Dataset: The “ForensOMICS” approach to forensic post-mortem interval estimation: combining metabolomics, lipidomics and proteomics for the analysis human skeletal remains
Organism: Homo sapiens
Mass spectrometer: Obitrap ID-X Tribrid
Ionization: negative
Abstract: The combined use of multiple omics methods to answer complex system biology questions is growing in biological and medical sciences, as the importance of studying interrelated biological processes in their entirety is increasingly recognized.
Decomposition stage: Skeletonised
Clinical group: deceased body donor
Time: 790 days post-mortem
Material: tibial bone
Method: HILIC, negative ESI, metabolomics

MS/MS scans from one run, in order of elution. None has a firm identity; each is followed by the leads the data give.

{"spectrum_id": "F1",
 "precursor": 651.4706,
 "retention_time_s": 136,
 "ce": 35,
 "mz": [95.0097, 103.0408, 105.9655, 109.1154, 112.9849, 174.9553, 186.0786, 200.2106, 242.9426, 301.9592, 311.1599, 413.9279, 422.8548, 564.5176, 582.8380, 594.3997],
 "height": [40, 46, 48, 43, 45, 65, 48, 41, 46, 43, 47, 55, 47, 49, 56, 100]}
Ion formula probably C33H68N2O8P-.

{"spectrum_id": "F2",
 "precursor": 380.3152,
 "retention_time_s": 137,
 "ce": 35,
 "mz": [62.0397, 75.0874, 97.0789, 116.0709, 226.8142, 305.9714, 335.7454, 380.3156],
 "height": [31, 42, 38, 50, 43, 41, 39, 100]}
Composition C23H42NO3-; not identified further. This scan alone may not settle the call. Some main peaks are unassigned, so the spectrum may be mixed. The spectrum may be mixed.

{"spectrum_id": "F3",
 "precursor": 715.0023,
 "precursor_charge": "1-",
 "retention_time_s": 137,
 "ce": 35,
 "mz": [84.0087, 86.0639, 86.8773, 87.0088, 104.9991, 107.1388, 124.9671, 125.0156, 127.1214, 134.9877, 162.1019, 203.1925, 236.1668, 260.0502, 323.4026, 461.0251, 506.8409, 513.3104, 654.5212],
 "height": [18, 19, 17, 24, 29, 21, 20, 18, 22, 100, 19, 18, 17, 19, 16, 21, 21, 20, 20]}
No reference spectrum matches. No formula scored well.

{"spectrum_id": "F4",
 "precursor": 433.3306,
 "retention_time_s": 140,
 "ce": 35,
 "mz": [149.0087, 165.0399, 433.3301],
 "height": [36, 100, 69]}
Ion formula probably C27H45O4-. This scan alone may not settle the call. Some main peaks are unassigned, so the spectrum may be mixed. The spectrum may be mixed.

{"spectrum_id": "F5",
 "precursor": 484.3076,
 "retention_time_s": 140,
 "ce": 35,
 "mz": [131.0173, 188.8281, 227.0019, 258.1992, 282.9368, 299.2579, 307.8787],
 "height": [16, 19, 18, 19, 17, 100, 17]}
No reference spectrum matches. Candidate ion formulas, none certain: C26H46NO5S- 0.31.

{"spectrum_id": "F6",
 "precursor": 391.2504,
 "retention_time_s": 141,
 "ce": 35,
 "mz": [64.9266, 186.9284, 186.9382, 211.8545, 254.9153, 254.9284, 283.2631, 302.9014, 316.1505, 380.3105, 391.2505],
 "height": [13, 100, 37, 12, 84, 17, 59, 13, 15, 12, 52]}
Ion formula probably C20H39O5S-. This scan alone may not settle the call. Some main peaks are unassigned, so the spectrum may be mixed. The spectrum may be mixed.

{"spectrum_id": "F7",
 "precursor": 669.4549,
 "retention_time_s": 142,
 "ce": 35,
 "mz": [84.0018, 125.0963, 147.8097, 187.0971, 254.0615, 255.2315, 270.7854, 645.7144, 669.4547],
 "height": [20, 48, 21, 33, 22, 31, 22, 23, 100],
 "ion": ["", "C8H13O-", "", "C9H15O4-", "", "C16H31O2-", "", "", "precursor"]}
Ion formula probably C37H65O10-.

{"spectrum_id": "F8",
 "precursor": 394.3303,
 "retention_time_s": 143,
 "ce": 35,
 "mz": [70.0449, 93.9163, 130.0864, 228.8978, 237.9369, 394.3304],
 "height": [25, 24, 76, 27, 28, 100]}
Composition C24H44NO3-; not identified further. This scan alone may not settle the call. The spectrum may be mixed.
